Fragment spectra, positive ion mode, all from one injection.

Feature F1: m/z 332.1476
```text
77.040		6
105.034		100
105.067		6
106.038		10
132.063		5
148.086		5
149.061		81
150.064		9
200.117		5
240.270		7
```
Likely Diethylene glycol dibenzoate, O=C(OCCOCCOC(=O)c1ccccc1)c1ccccc1 (C18H18O5, [M+NH4]+). A better scan would help confirm this. (p = 0.78). It comes off at 11.6 min.
Chance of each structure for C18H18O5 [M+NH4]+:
Diethylene glycol dibenzoate, O=C(OCCOCCOC(=O)c1ccccc1)c1ccccc1 (78%)
other (22%)
Peaks:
105.034 C7H5O+ benzoyl

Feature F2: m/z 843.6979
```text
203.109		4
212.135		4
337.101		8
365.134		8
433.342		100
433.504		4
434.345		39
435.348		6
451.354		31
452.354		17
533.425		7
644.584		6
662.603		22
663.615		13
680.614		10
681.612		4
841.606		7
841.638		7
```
Tentative composition C58H92NaO2+. (p = 0.85). It comes off at 11.8 min.
Peaks:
433.342 C29H46NaO+

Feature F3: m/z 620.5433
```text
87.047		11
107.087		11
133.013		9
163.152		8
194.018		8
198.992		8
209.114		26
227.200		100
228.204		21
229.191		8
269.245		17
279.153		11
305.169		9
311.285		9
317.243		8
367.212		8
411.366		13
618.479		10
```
Tentative composition C35H74NO7+. A better scan would help confirm this. It comes off at 11.8 min.

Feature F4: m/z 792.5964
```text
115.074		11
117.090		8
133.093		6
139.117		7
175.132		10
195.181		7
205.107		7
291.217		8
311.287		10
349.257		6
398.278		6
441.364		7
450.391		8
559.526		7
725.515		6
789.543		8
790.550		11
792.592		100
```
Tentative composition C44H83NNaO9+. This ion alone may not settle the call. It comes off at 11.9 min.

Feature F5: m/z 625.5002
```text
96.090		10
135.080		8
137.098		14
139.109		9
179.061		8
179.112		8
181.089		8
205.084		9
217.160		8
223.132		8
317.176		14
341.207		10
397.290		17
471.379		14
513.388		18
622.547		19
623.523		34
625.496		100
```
Small ions: 135.080 C9H11O+. No formula scored well. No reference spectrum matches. It comes off at 11.9 min.

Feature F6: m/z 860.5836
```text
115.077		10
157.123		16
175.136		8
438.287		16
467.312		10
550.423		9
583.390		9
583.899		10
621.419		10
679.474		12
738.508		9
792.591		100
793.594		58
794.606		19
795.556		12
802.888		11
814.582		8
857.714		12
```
Small ions: 157.123 C9H17O2+. No formula scored well. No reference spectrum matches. It comes off at 12.1 min.

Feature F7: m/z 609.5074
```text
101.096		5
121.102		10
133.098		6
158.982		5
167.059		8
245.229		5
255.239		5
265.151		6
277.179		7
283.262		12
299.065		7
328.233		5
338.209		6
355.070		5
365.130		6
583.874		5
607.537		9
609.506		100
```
Tentative composition C37H69O6+. It comes off at 12.4 min.

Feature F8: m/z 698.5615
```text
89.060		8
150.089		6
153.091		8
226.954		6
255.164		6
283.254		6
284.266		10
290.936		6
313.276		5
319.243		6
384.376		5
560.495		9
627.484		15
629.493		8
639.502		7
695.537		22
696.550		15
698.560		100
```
Small ions: 89.060 C4H9O2+. Possible markers: 89.060 (polyethylene glycol unit). No formula scored well. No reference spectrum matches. It comes off at 12.5 min.

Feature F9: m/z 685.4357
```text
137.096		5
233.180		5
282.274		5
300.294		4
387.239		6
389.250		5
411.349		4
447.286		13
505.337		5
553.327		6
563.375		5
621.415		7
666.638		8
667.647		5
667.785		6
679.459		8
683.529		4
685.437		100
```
Composition C42H63NaO4P+; not identified further. This ion alone may not settle the call. It comes off at 12.6 min.

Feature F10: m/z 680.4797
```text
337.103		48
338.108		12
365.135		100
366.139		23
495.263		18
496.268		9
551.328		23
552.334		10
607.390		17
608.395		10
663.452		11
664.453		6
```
Tentative composition C42H67NO4P+. A better scan would help confirm this. It comes off at 12.6 min.

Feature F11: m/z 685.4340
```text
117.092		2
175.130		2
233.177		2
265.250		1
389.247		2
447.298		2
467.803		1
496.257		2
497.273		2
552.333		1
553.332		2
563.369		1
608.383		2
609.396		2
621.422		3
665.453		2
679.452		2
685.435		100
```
Composition C42H63NaO4P+; not identified further. This ion alone may not settle the call. It comes off at 12.6 min.

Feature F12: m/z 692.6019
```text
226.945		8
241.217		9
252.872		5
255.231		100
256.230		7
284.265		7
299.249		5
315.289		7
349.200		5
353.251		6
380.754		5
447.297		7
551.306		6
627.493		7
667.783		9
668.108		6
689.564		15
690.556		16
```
Tentative formulas, best first: C39H82NO8+, score 0.08. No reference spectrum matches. It comes off at 12.6 min.

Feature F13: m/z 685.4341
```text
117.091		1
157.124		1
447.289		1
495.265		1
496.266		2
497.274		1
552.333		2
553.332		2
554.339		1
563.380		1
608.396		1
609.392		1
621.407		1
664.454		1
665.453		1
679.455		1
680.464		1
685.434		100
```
Tentative composition C42H63NaO4P+. This ion alone may not settle the call. It comes off at 12.6 min.

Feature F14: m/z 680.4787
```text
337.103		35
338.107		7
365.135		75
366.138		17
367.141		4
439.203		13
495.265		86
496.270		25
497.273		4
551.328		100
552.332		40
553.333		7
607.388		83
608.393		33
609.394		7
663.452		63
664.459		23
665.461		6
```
Likely Tris(2,4-di-tert-butylphenyl)phosphate, CC(C)(C)c1ccc(OP(=O)(Oc2ccc(C(C)(C)C)cc2C(C)(C)C)Oc2ccc(C(C)(C)C)cc2C(C)(C)C)c(C(C)(C)C)c1 (C42H63O4P, [M+NH4]+). Class: Organic phosphoric acids and derivatives. A better scan would help confirm this. (p = 0.75). It comes off at 12.6 min.
Chance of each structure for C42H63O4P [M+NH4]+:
Tris(2,4-di-tert-butylphenyl)phosphate, CC(C)(C)c1ccc(OP(=O)(Oc2ccc(C(C)(C)C)cc2C(C)(C)C)Oc2ccc(C(C)(C)C)cc2C(C)(C)C)c(C(C)(C)C)c1 (75%)
other (25%)
Peaks:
439.203 C26H32O4P+
495.265 C30H40O4P+
551.328 C34H48O4P+
607.388 C38H56O4P+ (C4H11N lost)
663.452 C42H64O4P+ (NH3 lost)
664.459 C42H65O4P+•

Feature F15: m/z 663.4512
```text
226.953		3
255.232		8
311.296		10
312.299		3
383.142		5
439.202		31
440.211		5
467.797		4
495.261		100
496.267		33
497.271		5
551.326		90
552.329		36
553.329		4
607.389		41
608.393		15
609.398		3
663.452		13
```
Composition C42H64O4P+; not identified further. It comes off at 12.6 min.

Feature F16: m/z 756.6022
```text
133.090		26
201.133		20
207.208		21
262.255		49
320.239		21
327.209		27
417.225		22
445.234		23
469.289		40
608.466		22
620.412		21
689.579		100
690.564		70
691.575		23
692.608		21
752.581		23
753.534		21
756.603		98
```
No formula scored well. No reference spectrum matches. It comes off at 12.7 min.

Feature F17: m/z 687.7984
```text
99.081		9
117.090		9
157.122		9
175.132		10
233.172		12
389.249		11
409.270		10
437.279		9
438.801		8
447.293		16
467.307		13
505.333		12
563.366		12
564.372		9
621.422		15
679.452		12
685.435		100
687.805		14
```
Small ions: 157.122 C9H17O2+, 99.081 C6H11O+. No formula scored well. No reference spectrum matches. It comes off at 12.8 min.

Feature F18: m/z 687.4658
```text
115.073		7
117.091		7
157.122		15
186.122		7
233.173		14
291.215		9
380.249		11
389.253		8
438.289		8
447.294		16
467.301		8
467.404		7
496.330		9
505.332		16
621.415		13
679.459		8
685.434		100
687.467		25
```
Small ions: 157.122 C9H17O2+, 117.091 C6H13O2+. No formula scored well. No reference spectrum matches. It comes off at 12.8 min.

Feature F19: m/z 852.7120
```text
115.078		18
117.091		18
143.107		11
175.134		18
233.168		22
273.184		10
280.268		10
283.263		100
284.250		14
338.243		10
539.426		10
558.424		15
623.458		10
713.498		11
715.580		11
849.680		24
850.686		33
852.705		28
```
Small ions: 143.107 C8H15O2+, 117.091 C6H13O2+. No formula scored well. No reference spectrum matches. It comes off at 12.9 min.

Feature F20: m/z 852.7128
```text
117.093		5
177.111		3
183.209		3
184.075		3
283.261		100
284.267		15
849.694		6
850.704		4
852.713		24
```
Tentatively CCCCCCCCCCCCCCCC(=O)OCCOCCOCCOCCOCCOCCOCCOCCOCCOCCCCCCCCCCCCC or a related isomer (C47H94O11, [M+NH4]+). (p = 0.58). It comes off at 13.0 min.
Chance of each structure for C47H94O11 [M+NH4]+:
CCCCCCCCCCCCCCCC(=O)OCCOCCOCCOCCOCCOCCOCCOCCOCCOCCCCCCCCCCCCC (58%)
other (42%)
Peaks:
283.261 C18H35O2+
852.713 precursor

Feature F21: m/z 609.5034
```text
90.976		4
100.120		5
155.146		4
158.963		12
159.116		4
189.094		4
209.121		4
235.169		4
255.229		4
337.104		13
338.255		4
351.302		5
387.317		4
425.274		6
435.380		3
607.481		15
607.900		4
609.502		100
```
Small ions: 159.116 C12H15+. No formula scored well. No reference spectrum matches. It comes off at 13.0 min.

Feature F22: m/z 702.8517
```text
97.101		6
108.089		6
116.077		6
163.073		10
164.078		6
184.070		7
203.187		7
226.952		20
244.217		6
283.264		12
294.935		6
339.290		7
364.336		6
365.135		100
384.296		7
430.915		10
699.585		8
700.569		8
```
Reads as salt cluster ion (C7H14O21P2Na9+). A better scan would help confirm this. (p = 0.61). It comes off at 13.1 min.

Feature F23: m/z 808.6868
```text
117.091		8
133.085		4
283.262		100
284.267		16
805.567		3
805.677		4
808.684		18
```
Tentative composition C45H94NO10+. (p = 0.59). It comes off at 13.1 min.
Chance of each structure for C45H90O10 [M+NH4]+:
CCCCCCCCCCCCCCCC(=O)OCCOCCOCCOCCOCCOCCOCCOCCOCCCCCCCCCCCCC (48%)
other (52%)
Peaks:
117.091 C6H13O2+
283.262 C18H35O2+
808.684 precursor

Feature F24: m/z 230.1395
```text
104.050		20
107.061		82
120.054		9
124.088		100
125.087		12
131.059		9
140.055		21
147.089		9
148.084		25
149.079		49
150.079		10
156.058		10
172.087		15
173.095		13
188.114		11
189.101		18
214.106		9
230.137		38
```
Composition C12H16N5+; not identified further. A better scan would help confirm this. It comes off at 13.2 min.

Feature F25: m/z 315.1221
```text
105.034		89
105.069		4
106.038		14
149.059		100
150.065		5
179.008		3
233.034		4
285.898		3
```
Tentatively Diethylene glycol dibenzoate, O=C(OCCOCCOC(=O)c1ccccc1)c1ccccc1 (C18H18O5, [M+H]+). Class: Benzene and substituted derivatives. A better scan would help confirm this. (p = 0.68). It comes off at 13.6 min.
Chance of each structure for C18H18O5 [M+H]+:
Diethylene glycol dibenzoate, O=C(OCCOCCOC(=O)c1ccccc1)c1ccccc1 (68%)
other (32%)
Peaks:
105.034 C7H5O+
149.059 C9H9O2+

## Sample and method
Sample origin: Homo sapiens
MS platform: maXis
Study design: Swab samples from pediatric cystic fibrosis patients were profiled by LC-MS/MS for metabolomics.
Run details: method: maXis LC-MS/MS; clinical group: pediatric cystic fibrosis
Project: Pediatric CF samples
